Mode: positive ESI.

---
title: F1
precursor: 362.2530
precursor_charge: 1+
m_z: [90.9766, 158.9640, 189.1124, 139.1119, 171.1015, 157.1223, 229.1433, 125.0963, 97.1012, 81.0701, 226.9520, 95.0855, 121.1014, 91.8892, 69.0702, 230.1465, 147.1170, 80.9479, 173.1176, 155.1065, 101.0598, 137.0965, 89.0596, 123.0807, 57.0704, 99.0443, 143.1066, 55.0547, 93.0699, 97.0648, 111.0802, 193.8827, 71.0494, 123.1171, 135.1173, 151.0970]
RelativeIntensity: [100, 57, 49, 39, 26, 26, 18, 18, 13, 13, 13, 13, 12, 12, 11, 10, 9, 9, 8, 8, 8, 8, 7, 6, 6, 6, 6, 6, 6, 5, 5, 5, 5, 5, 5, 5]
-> Likely formula C18H32O6 ([M+NH4]+, ion C18H36NO6+). Estimated probability 0.75. Retention time: 4.8 min.
Annotated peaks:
  229.1433: C12H21O4+
  189.1124: C9H17O4+
  173.1176: C9H17O3+
  171.1015: C9H15O3+
  157.1223: C9H17O2+
  155.1065: C9H15O2+
  151.0970: C6H15O4+
  147.1170: C11H15+
  143.1066: C8H15O2+
  139.1119: C9H15O+
  137.0965: C9H13O+
  135.1173: C10H15+
  125.0963: C8H13O+
  123.1171: C9H15+
  123.0807: C8H11O+
  121.1014: C9H13+
  111.0802: C7H11O+
  101.0598: C5H9O2+
  99.0443: C5H7O2+
  97.1012: C7H13+
  97.0648: C6H9O+
  95.0855: C7H11+
  93.0699: C7H9+
  89.0596: C4H9O2+
  81.0701: C6H9+
  71.0494: C4H7O+
  69.0702: C5H9+
  57.0704: C4H9+
  55.0547: C4H7+

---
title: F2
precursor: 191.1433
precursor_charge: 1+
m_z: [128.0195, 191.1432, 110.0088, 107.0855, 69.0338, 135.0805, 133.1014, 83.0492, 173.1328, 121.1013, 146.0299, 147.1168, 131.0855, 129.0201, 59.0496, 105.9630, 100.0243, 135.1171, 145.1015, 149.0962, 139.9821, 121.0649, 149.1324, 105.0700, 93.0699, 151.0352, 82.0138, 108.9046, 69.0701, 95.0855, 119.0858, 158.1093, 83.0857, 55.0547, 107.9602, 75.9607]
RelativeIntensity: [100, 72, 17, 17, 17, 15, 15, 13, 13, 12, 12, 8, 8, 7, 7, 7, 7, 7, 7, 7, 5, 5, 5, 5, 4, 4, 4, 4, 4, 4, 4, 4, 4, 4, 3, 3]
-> Tentative composition C13H19O+. Retention time: 4.8 min.

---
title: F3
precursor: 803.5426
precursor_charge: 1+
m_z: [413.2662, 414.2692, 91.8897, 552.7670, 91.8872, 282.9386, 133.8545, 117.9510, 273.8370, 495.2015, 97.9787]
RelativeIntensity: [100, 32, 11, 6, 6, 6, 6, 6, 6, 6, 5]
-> Tentative composition C48H76NaO8+. Estimated probability 0.89. Retention time: 4.7 min.
Annotated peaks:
  413.2662: C24H38NaO4+

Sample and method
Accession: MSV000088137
